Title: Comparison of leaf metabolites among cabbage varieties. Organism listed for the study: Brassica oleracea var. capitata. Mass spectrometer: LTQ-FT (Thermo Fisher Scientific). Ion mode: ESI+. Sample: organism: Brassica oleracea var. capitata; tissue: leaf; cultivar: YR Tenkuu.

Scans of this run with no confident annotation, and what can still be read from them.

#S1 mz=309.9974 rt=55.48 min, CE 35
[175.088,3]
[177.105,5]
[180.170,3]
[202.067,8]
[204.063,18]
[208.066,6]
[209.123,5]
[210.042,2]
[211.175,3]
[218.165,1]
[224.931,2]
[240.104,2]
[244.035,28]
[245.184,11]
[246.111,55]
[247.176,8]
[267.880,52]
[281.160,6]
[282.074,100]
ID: Reads as inorganic or metal-containing ion. A better scan would help confirm this. Confidence 0.78.

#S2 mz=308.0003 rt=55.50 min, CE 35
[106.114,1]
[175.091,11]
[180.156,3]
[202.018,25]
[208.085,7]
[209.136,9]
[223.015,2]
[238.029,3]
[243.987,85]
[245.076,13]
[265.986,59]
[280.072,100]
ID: Reads as inorganic or metal-containing ion. A better scan would help confirm this. Confidence 0.78.

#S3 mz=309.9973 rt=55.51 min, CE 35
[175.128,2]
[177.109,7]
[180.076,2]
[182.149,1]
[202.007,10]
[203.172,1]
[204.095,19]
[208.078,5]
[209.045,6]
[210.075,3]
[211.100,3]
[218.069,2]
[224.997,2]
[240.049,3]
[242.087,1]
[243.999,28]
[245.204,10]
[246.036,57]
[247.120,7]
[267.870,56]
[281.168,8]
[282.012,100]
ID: Reads as inorganic or metal-containing ion. A better scan would help confirm this. Confidence 0.78.

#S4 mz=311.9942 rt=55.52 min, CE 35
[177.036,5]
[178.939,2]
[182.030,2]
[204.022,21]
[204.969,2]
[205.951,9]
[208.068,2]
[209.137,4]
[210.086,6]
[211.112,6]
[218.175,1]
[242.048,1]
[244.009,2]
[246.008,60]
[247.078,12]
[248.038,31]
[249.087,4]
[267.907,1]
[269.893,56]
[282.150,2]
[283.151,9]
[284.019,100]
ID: Reads as inorganic or metal-containing ion. A better scan would help confirm this. Confidence 0.78.

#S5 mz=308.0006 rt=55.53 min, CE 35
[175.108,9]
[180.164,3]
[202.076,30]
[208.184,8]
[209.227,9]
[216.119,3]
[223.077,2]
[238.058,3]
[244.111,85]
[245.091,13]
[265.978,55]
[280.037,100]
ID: Reads as inorganic or metal-containing ion. A better scan would help confirm this. Confidence 0.78.

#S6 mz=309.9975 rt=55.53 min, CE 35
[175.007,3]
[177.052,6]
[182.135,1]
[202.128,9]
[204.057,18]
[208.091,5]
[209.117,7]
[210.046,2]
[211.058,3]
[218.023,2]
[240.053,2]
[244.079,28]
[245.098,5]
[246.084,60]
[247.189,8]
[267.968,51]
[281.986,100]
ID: Reads as inorganic or metal-containing ion. A better scan would help confirm this. Confidence 0.78.

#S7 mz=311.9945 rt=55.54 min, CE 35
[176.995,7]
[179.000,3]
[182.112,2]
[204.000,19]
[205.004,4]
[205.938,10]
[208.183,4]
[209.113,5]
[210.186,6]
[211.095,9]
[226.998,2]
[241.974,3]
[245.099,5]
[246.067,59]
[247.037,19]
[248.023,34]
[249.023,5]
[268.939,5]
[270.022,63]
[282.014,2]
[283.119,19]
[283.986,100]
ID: Reads as inorganic or metal-containing ion. A better scan would help confirm this. Confidence 0.78.

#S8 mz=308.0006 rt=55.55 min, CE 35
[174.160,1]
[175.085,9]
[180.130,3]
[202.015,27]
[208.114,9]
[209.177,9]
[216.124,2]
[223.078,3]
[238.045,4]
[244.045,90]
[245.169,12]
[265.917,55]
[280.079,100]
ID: Reads as inorganic or metal-containing ion. A better scan would help confirm this. Confidence 0.78.

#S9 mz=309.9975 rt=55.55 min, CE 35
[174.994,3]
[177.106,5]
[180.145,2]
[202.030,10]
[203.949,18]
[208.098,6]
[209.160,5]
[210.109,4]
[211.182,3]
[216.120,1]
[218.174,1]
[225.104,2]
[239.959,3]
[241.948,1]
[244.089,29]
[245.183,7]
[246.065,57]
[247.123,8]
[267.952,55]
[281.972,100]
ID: Reads as inorganic or metal-containing ion. A better scan would help confirm this. Confidence 0.78.

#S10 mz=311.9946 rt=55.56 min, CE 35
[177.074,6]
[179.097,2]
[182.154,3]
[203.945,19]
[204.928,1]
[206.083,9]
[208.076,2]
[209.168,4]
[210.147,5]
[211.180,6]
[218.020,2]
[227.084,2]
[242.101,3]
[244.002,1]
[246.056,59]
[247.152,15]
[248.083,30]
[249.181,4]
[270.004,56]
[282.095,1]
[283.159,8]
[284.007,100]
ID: Reads as inorganic or metal-containing ion. A better scan would help confirm this. Confidence 0.78.

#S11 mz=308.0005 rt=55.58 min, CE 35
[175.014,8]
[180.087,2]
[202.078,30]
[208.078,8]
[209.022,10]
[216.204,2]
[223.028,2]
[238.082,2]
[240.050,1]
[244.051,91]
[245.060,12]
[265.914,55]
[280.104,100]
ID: Reads as inorganic or metal-containing ion. A better scan would help confirm this. Confidence 0.78.

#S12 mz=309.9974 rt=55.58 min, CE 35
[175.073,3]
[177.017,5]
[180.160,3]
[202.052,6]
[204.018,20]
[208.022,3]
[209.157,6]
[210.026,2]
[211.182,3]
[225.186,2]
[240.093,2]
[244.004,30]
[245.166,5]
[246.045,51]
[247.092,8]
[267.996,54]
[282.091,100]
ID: Reads as inorganic or metal-containing ion. A better scan would help confirm this. Confidence 0.78.

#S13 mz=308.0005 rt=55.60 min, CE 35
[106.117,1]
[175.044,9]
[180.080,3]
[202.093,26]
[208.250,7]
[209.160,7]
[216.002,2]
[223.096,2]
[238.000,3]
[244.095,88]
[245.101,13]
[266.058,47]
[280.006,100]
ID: Reads as inorganic or metal-containing ion. A better scan would help confirm this. Confidence 0.78.

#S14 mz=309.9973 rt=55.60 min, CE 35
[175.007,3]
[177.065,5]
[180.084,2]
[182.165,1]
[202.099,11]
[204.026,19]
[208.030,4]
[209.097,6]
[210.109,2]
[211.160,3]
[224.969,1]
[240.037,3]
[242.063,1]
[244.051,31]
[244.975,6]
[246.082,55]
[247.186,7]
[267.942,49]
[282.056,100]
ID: Reads as inorganic or metal-containing ion. A better scan would help confirm this. Confidence 0.78.

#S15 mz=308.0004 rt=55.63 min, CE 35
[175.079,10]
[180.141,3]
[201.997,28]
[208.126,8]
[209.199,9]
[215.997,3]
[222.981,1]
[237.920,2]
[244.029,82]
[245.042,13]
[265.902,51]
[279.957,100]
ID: Reads as inorganic or metal-containing ion. A better scan would help confirm this. Confidence 0.78.

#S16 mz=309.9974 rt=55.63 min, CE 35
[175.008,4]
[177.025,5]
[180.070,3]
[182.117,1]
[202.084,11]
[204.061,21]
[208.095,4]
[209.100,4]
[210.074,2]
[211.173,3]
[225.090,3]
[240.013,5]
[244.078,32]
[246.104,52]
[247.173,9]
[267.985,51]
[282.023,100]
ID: Reads as inorganic or metal-containing ion. A better scan would help confirm this. Confidence 0.78.

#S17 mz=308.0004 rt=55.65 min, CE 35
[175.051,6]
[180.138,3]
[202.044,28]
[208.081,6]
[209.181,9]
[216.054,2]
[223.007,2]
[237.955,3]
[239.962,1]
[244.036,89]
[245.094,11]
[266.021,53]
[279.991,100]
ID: Reads as inorganic or metal-containing ion. A better scan would help confirm this. Confidence 0.78.

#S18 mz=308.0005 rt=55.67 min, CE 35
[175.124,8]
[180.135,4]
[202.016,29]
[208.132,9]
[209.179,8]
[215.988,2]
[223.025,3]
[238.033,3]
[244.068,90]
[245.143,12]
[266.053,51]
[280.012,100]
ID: Reads as inorganic or metal-containing ion. A better scan would help confirm this. Confidence 0.78.

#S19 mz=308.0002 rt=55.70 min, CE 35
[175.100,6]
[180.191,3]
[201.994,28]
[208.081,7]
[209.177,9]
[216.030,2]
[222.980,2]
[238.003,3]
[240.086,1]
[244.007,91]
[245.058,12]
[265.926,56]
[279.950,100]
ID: Reads as inorganic or metal-containing ion. A better scan would help confirm this. Confidence 0.78.

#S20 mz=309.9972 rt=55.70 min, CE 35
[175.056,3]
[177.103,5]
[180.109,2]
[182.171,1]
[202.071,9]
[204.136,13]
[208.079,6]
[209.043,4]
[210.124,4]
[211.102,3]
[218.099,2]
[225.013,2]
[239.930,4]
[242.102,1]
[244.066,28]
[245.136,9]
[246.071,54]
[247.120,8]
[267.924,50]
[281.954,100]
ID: Reads as inorganic or metal-containing ion. A better scan would help confirm this. Confidence 0.78.

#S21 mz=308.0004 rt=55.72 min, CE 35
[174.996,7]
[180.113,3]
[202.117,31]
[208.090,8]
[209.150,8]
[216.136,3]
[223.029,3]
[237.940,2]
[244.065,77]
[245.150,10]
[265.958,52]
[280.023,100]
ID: Reads as inorganic or metal-containing ion. A better scan would help confirm this. Confidence 0.78.

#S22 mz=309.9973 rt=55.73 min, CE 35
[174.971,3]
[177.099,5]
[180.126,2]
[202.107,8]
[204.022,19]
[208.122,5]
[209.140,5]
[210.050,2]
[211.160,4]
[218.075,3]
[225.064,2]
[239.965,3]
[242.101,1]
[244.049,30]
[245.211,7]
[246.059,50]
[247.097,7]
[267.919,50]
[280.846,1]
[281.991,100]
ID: Reads as inorganic or metal-containing ion. A better scan would help confirm this. Confidence 0.78.
